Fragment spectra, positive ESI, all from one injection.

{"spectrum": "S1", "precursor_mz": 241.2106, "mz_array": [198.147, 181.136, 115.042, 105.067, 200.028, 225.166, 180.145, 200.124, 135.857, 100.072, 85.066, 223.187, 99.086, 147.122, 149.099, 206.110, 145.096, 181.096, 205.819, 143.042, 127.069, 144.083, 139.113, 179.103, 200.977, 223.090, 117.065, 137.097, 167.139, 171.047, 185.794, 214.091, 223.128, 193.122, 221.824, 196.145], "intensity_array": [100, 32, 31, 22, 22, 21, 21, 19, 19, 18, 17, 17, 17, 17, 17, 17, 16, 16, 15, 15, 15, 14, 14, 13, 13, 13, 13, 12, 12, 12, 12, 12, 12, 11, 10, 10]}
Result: Unassigned. tR 36 s.

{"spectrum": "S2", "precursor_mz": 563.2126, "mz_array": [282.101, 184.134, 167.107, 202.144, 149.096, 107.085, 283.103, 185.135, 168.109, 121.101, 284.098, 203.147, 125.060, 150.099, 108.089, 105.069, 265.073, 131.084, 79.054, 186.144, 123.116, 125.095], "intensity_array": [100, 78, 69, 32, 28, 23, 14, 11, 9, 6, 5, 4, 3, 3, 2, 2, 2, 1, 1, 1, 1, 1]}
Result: Ranked ion formulas (unconfirmed): C24H36N4NaO8S+ 0.17. tR 22 s.

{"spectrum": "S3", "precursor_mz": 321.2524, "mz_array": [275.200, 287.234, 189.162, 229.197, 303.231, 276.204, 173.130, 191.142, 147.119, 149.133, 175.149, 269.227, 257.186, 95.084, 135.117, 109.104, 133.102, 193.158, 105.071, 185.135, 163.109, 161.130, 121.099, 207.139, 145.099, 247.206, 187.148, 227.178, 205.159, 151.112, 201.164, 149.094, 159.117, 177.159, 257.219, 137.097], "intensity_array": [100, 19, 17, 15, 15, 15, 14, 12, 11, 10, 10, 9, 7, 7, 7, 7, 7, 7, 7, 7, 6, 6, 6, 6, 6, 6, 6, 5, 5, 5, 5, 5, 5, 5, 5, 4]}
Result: Ranked ion formulas (unconfirmed): C19H33N2O2+ 0.35. Fragments with one fitting formula: 149.133 C11H17+, 135.117 C10H15+. tR 389 s.

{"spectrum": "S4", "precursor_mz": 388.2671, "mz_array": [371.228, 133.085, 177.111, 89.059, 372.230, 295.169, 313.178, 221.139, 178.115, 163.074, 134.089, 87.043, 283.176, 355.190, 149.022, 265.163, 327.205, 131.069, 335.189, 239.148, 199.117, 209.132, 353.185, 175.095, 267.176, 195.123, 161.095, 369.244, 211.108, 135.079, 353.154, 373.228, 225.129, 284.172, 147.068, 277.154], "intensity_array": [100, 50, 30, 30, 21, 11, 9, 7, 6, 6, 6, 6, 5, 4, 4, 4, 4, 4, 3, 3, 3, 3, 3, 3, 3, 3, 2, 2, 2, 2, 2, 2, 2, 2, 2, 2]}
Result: Fragments with one fitting formula: 89.059 C4H9O2+, 87.043 C4H7O2+. Often a marker: 89.059 (polyethylene glycol unit); isomers are possible. tR 30 s.

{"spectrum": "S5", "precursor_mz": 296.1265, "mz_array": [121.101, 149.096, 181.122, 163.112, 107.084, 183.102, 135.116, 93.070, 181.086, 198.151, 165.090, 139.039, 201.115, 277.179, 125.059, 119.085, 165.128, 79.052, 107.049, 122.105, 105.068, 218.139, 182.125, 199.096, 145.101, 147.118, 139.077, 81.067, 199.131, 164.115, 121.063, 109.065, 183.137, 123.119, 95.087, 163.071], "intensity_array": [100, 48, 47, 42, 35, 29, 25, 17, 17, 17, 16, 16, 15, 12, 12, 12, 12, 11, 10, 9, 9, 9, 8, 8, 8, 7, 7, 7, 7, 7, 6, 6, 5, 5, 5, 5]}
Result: Ranked ion formulas (unconfirmed): C11H23NO6P+ 0.26. Precursor loses H3PO4 to 198.151. Fragments with one fitting formula: 95.087 C7H11+. tR 28 s.

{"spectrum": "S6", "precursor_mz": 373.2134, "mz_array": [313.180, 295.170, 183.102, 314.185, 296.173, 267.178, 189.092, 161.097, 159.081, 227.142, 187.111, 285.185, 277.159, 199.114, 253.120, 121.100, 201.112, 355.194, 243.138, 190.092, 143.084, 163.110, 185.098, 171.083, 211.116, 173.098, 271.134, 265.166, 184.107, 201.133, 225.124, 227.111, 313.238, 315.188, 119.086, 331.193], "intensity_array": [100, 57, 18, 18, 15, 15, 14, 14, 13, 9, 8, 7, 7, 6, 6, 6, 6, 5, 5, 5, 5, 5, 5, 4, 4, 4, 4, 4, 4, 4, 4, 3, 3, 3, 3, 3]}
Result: Ranked ion formulas (unconfirmed): C21H29N2O4+ 0.24. tR 447 s.

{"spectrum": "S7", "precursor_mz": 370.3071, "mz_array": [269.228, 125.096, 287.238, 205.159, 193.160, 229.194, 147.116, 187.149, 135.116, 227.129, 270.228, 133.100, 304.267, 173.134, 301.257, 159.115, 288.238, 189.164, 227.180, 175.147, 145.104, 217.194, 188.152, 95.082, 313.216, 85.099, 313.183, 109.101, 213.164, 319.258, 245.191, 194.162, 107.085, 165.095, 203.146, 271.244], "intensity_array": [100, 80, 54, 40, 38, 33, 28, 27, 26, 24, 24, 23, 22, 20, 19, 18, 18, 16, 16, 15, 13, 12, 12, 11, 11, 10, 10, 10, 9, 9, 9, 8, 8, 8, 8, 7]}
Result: Ranked ion formulas (unconfirmed): C25H40NO+ 0.30; C20H40N3O3+ 0.13. tR 340 s.

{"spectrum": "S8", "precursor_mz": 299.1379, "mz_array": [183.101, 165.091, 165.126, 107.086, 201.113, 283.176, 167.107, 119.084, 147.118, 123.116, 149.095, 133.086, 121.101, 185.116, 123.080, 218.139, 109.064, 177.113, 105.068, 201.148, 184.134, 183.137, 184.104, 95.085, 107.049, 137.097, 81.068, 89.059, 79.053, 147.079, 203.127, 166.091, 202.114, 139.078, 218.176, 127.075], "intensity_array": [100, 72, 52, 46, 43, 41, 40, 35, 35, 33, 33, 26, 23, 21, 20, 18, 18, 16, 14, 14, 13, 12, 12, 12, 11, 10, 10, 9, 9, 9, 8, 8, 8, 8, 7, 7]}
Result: Ranked ion formulas (unconfirmed): C17H19N2O3+ 0.67. The first would be C17H18N2O3 as [M+H]+. If C17H19N2O3+: fragments: 183.101 C10H15O3+, 167.107 C10H15O2+, 165.091 C10H13O2+, 149.095 C10H13O+, 147.118 C11H15+, 147.079 C10H11O+, 137.097 C9H13O+, 127.075 C7H11O2+, 123.116 C9H15+, 123.080 C8H11O+, 119.084 C9H11+, 109.064 C7H9O+, 107.086 C8H11+, 107.049 C7H7O+, 105.068 C8H9+, 95.085 C7H11+, 81.068 C6H9+, 79.053 C6H7+. tR 25 s.

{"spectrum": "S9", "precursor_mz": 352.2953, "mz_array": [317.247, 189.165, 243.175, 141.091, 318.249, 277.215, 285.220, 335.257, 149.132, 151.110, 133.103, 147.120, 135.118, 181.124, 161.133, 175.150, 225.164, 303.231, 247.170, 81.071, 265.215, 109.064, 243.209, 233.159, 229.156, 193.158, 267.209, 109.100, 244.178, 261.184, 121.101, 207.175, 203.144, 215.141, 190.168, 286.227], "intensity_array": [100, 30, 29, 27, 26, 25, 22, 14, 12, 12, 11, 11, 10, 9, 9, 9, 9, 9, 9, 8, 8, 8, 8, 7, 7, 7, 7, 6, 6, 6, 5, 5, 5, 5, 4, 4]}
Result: Ranked ion formulas (unconfirmed): C20H38N3O2+ 0.13. Fragments with one fitting formula: 135.118 C10H15+, 81.071 C6H9+. tR 440 s.

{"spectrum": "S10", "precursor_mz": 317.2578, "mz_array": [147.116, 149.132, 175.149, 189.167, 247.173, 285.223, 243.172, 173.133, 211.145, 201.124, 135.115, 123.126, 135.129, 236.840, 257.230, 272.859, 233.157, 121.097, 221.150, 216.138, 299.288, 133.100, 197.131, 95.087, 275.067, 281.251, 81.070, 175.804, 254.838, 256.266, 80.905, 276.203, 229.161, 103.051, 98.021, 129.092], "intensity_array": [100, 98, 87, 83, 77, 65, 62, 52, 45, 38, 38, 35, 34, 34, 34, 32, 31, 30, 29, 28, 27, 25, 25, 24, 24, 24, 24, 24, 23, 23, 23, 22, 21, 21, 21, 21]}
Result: Ranked ion formulas (unconfirmed): C20H33N2O+ 0.18. Fragments with one fitting formula: 95.087 C7H11+. tR 446 s.

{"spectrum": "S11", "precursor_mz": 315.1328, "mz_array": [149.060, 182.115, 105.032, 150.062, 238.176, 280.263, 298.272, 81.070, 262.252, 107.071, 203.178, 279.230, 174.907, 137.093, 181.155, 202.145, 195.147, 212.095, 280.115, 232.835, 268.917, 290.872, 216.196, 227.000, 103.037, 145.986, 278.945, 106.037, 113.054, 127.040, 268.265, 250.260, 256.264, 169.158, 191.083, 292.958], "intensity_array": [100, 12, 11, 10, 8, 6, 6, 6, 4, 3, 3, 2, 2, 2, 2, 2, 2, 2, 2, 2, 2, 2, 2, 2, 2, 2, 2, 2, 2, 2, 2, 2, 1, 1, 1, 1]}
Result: Ranked ion formulas (unconfirmed): C17H19N2O4+ 0.43. tR 124 s.

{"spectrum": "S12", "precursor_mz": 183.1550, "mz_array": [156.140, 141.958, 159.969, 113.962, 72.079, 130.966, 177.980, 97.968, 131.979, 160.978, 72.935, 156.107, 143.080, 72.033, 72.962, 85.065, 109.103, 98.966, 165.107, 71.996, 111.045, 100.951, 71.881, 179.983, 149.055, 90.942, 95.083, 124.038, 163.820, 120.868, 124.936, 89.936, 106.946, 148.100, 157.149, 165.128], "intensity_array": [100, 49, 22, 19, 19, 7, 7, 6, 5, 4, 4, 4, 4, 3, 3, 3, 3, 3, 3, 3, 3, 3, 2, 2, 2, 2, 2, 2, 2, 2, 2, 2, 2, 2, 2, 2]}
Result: Fragments with one fitting formula: 72.079 C4H10N+. tR 176 s.

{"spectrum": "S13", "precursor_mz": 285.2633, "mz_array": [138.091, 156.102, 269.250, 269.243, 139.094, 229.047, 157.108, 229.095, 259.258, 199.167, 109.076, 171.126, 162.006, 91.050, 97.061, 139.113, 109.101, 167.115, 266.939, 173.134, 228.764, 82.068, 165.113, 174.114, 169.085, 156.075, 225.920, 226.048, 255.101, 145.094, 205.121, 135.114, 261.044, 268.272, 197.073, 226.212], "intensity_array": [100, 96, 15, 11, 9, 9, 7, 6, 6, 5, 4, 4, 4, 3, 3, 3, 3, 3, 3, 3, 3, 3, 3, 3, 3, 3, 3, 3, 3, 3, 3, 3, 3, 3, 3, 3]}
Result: Ranked ion formulas (unconfirmed): C15H33N4O+ 0.09. tR 396 s.

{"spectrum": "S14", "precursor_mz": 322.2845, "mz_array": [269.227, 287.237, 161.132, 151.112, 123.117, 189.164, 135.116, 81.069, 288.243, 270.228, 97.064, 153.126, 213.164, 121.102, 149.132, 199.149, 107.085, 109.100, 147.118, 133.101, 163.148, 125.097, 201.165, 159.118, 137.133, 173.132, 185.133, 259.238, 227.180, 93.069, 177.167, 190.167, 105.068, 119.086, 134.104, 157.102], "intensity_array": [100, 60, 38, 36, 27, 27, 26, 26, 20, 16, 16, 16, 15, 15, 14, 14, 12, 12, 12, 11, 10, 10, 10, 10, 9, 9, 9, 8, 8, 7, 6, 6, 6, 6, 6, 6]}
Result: Fragments with one fitting formula: 137.133 C10H17+, 123.117 C9H15+. tR 449 s.

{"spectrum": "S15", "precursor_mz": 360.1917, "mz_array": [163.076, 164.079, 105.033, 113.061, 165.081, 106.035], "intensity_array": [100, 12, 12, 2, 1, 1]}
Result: Ranked ion formulas (unconfirmed): C19H26N3O4+ 0.36. tR 272 s.

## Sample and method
Source given for the study: eudicotyledons
Mass spectrometer: Maxis II q-TOF
Preparation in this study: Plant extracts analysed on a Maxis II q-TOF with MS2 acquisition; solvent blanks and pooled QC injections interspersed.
Study: Various plant parts
